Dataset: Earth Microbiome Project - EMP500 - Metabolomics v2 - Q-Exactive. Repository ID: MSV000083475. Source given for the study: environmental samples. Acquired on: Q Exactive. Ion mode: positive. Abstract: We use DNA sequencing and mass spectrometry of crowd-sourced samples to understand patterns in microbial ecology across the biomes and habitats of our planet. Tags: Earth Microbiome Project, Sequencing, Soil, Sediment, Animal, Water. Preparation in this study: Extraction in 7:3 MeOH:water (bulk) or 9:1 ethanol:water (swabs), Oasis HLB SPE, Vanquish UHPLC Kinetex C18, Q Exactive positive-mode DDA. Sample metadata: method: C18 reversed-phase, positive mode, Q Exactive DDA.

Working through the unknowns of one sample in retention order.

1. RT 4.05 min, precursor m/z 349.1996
strong (>30%): 349.1985
medium (5-30%): 57.0340 67.0546 69.0701 79.0543 81.0699 91.0543 93.0699 95.0856 105.0698 107.0854 109.0648 109.1011 119.0854 121.1011 131.0855 133.1009 145.1011 147.1167 149.0959 157.1012 159.1166 161.1324 173.1324 199.0238 257.1899 275.1998 331.1892
-> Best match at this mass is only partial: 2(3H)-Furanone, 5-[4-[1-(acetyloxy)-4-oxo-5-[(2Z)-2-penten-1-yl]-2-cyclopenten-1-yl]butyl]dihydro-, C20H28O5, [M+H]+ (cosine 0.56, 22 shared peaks). Tentative formulas, best first: C19H26N4NaO+, score 0.11. Neutral losses: H2O to 331.1892, C2H2O3 to 275.1998. By mass alone: 173.1324 C13H17+, 161.1324 C12H17+, 159.1166 C12H15+, 157.1012 C12H13+, 149.0959 C10H13O+, 147.1167 C11H15+, 145.1011 C11H13+, 131.0855 C10H11+, 119.0854 C9H11+, 109.1011 C8H13+, 109.0648 C7H9O+, 107.0854 C8H11+, 105.0698 C8H9+, 95.0856 C7H11+, 93.0699 C7H9+, 91.0543 C7H7+, 81.0699 C6H9+, 79.0543 C6H7+, 69.0701 C5H9+, 67.0546 C5H7+, 57.0340 C3H5O+. Often a marker: 91.0543 (benzyl or tropylium); isomers are possible.

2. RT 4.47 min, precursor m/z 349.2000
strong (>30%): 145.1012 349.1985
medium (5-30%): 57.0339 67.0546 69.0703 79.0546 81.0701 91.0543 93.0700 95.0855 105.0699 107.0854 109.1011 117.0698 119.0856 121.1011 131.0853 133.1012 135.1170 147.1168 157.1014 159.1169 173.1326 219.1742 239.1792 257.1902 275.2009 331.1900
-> C18H30NaO5+; most likely C18H30O5 as [M+Na]+. No structure assigned. (p = 0.80).
Peak formulas, by exact mass: 57.0339 C3H5O+; 67.0546 C5H7+; 69.0703 C5H9+; 79.0546 C6H7+; 81.0701 C6H9+; 91.0543 C7H7+; 93.0700 C7H9+; 95.0855 C7H11+; 105.0699 C8H9+; 107.0854 C8H11+; 109.1011 C8H13+; 117.0698 C9H9+; 119.0856 C9H11+; 131.0853 C10H11+; 135.1170 C10H15+; 145.1012 C11H13+; 147.1168 C11H15+; 157.1014 C12H13+; 159.1169 C12H15+; 173.1326 C13H17+; 219.1742 C15H23O+; 257.1902 C18H25O+ (H5NaO4 lost); 275.2009 C18H27O2+ (H3NaO3 lost); 349.1985 C18H30NaO5+ precursor

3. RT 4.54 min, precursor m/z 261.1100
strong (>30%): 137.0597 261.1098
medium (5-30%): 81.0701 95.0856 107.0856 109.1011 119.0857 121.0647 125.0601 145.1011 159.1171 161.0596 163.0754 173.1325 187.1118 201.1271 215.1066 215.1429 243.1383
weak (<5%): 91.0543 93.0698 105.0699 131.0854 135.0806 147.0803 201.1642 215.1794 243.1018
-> C13H18NaO4+; most likely C13H18O4 as [M+Na]+. No structure assigned. This scan alone may not settle the call. (p = 0.75).
Peak formulas, by exact mass: 81.0701 C6H9+; 91.0543 C7H7+; 93.0698 C7H9+; 95.0856 C7H11+; 105.0699 C8H9+; 107.0856 C8H11+; 109.1011 C8H13+; 119.0857 C9H11+; 121.0647 C8H9O+; 125.0601 C7H9O2+; 131.0854 C10H11+; 135.0806 C9H11O+; 137.0597 C8H9O2+; 145.1011 C11H13+; 147.0803 C10H11O+; 159.1171 C12H15+; 161.0596 C10H9O2+; 163.0754 C10H11O2+ (C3H7NaO2 lost); 187.1118 C13H15O+ (H3NaO3 lost); 261.1098 C13H18NaO4+ precursor

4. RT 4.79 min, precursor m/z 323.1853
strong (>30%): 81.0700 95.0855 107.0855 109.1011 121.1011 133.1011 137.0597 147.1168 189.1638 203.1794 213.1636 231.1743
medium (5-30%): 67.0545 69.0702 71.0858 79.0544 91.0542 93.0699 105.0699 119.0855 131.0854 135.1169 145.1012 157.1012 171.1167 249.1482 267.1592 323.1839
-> C18H27O5+; most likely C18H26O5 as [M+H]+. No structure assigned. (p = 0.77).
Peak formulas, by exact mass: 67.0545 C5H7+; 69.0702 C5H9+; 71.0858 C5H11+; 79.0544 C6H7+; 81.0700 C6H9+; 91.0542 C7H7+; 93.0699 C7H9+; 95.0855 C7H11+; 105.0699 C8H9+; 107.0855 C8H11+; 109.1011 C8H13+; 119.0855 C9H11+; 131.0854 C10H11+; 135.1169 C10H15+; 137.0597 C8H9O2+; 145.1012 C11H13+; 147.1168 C11H15+; 157.1012 C12H13+; 171.1167 C13H15+; 189.1638 C14H21+; 203.1794 C15H23+; 213.1636 C16H21+; 231.1743 C16H23O+ (C2H4O4 lost); 249.1482 C15H21O3+ (C3H6O2 lost); 267.1592 C15H23O4+ (C3H4O lost); 323.1839 C18H27O5+ precursor

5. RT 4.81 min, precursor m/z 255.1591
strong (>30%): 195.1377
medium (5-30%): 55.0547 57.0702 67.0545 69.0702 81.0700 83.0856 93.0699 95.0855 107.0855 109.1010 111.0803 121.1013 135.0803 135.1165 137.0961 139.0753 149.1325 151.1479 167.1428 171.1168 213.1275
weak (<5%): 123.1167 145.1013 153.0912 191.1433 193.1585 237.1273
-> C14H23O4+; most likely C14H22O4 as [M+H]+. No structure assigned. (p = 0.87).
Peak formulas, by exact mass: 55.0547 C4H7+; 57.0702 C4H9+; 67.0545 C5H7+; 69.0702 C5H9+; 81.0700 C6H9+; 83.0856 C6H11+; 93.0699 C7H9+; 95.0855 C7H11+; 107.0855 C8H11+; 109.1010 C8H13+; 111.0803 C7H11O+; 123.1167 C9H15+; 135.0803 C9H11O+; 135.1165 C10H15+; 137.0961 C9H13O+; 139.0753 C8H11O2+; 145.1013 C11H13+; 149.1325 C11H17+; 151.1479 C11H19+; 153.0912 C9H13O2+; 167.1428 C11H19O+ (C3H4O3 lost); 171.1168 C13H15+ (CH8O4 lost); 191.1433 C13H19O+ (CH2O2 + H2O lost); 193.1585 C13H21O+ (CH2O3 lost); 195.1377 C12H19O2+ (C2H4O2 lost)

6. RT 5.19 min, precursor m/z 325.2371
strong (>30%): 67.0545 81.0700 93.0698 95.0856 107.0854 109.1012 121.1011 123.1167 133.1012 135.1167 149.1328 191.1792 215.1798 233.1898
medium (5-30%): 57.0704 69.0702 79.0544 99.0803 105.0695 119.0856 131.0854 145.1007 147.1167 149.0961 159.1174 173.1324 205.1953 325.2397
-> Probably MG 16:3, C19H32O4, as [M+H]+. (p = 0.87).
Peak formulas, by exact mass: 57.0704 C4H9+; 67.0545 C5H7+; 69.0702 C5H9+; 79.0544 C6H7+; 81.0700 C6H9+; 93.0698 C7H9+; 95.0856 C7H11+; 99.0803 C6H11O+; 105.0695 C8H9+; 107.0854 C8H11+; 109.1012 C8H13+; 119.0856 C9H11+; 123.1167 C9H15+; 131.0854 C10H11+; 135.1167 C10H15+; 145.1007 C11H13+; 147.1167 C11H15+; 149.0961 C10H13O+; 149.1328 C11H17+; 159.1174 C12H15+; 173.1324 C13H17+; 191.1792 C14H23+; 205.1953 C15H25+; 215.1798 C16H23+; 233.1898 C16H25O+ (C3H8O3 lost); 325.2397 C19H33O4+ precursor

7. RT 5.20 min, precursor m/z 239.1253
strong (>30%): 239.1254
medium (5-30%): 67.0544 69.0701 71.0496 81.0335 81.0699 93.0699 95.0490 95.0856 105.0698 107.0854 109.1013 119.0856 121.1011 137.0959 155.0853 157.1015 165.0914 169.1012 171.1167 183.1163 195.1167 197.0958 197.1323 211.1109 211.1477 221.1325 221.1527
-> Ion formula probably C11H20NaO4+. (p = 0.76).
Peak formulas, by exact mass: 67.0544 C5H7+; 69.0701 C5H9+; 71.0496 C4H7O+; 81.0335 C5H5O+; 81.0699 C6H9+; 93.0699 C7H9+; 95.0490 C6H7O+; 95.0856 C7H11+; 105.0698 C8H9+; 107.0854 C8H11+; 109.1013 C8H13+; 119.0856 C9H11+; 137.0959 C9H13O+; 165.0914 C10H13O2+ (CH7NaO2 lost); 239.1254 C11H20NaO4+ precursor

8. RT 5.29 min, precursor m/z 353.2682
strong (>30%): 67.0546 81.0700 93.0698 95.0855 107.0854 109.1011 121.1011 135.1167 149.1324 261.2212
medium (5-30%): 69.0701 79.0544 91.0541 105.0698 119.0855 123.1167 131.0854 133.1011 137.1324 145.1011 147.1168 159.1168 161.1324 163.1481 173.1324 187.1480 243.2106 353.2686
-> A weak lead: MG 18:3, C21H36O4, [M+H]+. (p = 0.57).
Peak formulas, by exact mass: 67.0546 C5H7+; 69.0701 C5H9+; 79.0544 C6H7+; 81.0700 C6H9+; 91.0541 C7H7+; 93.0698 C7H9+; 95.0855 C7H11+; 105.0698 C8H9+; 107.0854 C8H11+; 109.1011 C8H13+; 119.0855 C9H11+; 123.1167 C9H15+; 131.0854 C10H11+; 135.1167 C10H15+; 137.1324 C10H17+; 145.1011 C11H13+; 147.1168 C11H15+; 149.1324 C11H17+; 159.1168 C12H15+; 161.1324 C12H17+; 163.1481 C12H19+; 173.1324 C13H17+; 187.1480 C14H19+; 243.2106 C18H27+; 261.2212 C18H29O+ (C3H8O3 lost); 353.2686 C21H37O4+ precursor
